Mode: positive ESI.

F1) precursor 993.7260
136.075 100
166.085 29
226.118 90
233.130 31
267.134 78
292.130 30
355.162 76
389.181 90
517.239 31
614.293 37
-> Unassigned. Retention 4.2 min.

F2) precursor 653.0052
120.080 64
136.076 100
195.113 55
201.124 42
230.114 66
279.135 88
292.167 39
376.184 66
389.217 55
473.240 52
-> Not annotated. Retention 4.2 min.

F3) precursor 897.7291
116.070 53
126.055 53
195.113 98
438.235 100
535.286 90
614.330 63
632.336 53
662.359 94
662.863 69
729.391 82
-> Fragments with one fitting formula: 116.070 C5H10NO2+. Retention 4.2 min.

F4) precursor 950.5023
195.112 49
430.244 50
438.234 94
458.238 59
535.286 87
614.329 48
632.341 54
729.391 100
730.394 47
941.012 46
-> Unassigned. Retention 4.3 min.

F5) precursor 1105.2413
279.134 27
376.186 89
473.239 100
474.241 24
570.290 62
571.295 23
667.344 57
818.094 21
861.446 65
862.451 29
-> Unknown. Retention 4.3 min.

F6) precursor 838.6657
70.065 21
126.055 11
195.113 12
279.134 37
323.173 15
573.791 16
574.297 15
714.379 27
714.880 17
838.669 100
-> Fragments with one fitting formula: 70.065 C4H8N+. Retention 4.3 min.

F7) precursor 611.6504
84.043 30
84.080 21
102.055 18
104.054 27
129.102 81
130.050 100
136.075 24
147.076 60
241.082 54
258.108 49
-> Fragments with one fitting formula: 147.076 C5H11N2O3+, 130.050 C5H8NO3+, 102.055 C4H8NO2+, 84.080 C5H10N+. Retention 4.3 min.

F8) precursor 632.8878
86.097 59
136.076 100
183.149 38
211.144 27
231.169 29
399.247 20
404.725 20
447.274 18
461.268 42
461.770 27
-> Fragments with one fitting formula: 86.097 C5H12N+. Retention 4.3 min.

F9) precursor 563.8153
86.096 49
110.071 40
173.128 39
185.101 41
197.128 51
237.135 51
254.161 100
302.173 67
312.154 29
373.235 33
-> Fragments with one fitting formula: 86.096 C5H12N+. Retention 4.4 min.

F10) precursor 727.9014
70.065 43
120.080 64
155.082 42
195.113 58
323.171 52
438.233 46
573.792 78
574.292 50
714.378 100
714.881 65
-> Fragments with one fitting formula: 120.080 C8H10N+, 70.065 C4H8N+. Retention 4.4 min.

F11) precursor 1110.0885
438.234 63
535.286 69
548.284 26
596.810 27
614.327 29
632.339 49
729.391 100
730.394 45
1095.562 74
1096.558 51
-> Not annotated. Retention 4.4 min.

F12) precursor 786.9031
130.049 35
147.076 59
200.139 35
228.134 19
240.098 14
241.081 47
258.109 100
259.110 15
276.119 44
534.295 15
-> Fragments with one fitting formula: 147.076 C5H11N2O3+. Retention 4.4 min.

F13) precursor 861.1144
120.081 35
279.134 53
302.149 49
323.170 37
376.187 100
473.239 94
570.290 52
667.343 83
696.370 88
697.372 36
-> Fragments with one fitting formula: 120.081 C8H10N+. Retention 4.5 min.

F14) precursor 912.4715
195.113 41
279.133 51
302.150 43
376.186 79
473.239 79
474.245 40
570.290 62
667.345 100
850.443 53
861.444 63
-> Unassigned. Retention 4.5 min.

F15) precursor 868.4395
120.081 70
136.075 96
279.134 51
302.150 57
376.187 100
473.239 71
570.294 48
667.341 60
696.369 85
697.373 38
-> Fragments with one fitting formula: 120.081 C8H10N+. Retention 4.5 min.

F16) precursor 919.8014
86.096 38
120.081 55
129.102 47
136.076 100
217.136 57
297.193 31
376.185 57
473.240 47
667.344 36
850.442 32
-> Fragments with one fitting formula: 120.081 C8H10N+, 86.096 C5H12N+. Retention 4.5 min.

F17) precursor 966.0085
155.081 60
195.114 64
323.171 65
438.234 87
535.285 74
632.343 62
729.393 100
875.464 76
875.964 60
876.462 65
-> Unknown. Retention 4.5 min.

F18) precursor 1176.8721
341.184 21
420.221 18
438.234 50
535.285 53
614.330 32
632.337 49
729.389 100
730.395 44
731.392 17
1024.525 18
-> No annotation. Retention 4.5 min.

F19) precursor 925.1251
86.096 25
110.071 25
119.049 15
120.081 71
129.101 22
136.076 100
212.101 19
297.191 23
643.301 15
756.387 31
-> Fragments with one fitting formula: 120.081 C8H10N+, 86.096 C5H12N+. Retention 4.5 min.

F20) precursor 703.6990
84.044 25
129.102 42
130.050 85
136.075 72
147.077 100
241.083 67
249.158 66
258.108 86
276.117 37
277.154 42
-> Fragments with one fitting formula: 130.050 C5H8NO3+, 84.044 C4H6NO+. Retention 4.6 min.

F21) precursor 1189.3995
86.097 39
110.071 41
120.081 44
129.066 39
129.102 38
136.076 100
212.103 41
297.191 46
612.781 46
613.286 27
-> Fragments with one fitting formula: 120.081 C8H10N+, 86.097 C5H12N+. Retention 4.7 min.

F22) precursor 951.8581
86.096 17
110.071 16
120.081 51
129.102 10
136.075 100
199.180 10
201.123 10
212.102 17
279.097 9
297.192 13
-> Fragments with one fitting formula: 120.081 C8H10N+, 86.096 C5H12N+. Retention 4.7 min.

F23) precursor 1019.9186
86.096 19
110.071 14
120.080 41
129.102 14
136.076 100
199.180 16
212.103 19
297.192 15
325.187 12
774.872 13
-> Fragments with one fitting formula: 120.080 C8H10N+, 86.096 C5H12N+. Retention 4.7 min.

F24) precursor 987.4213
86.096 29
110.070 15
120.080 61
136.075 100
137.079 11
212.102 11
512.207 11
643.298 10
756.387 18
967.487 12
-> Fragments with one fitting formula: 120.080 C8H10N+, 86.096 C5H12N+. Retention 4.8 min.

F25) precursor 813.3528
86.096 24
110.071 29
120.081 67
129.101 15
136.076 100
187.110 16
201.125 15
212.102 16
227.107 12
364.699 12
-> Fragments with one fitting formula: 120.081 C8H10N+, 86.096 C5H12N+. Retention 4.9 min.

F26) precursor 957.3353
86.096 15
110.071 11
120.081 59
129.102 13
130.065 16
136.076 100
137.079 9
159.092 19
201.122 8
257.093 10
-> Fragments with one fitting formula: 130.065 C9H8N+, 120.081 C8H10N+, 86.096 C5H12N+. Retention 4.9 min.

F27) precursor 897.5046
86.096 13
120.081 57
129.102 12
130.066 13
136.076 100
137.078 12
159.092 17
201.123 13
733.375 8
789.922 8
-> Fragments with one fitting formula: 130.066 C9H8N+, 120.081 C8H10N+, 86.096 C5H12N+. Retention 4.9 min.

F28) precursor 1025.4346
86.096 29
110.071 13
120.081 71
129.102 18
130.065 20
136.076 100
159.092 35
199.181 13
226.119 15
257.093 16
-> Fragments with one fitting formula: 130.065 C9H8N+, 120.081 C8H10N+, 86.096 C5H12N+. Retention 4.9 min.

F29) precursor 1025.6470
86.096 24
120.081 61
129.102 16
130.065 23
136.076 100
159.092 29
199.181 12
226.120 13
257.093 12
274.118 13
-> Fragments with one fitting formula: 130.065 C9H8N+, 120.081 C8H10N+, 86.096 C5H12N+. Retention 4.9 min.

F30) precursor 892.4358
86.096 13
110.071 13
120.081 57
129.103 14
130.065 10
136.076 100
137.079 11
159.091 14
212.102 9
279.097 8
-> Fragments with one fitting formula: 159.091 C10H11N2+, 130.065 C9H8N+, 120.081 C8H10N+, 86.096 C5H12N+. Retention 5.0 min.

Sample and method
Organism: Homo sapiens
Mass spectrometer: maXis
Preparation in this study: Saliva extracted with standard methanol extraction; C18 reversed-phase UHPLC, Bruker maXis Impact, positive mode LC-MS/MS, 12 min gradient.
Material: saliva
Time: time point 5
Extract: methanol
Method: Vials
Study: SEED - Saliva Metabolomics
Accession: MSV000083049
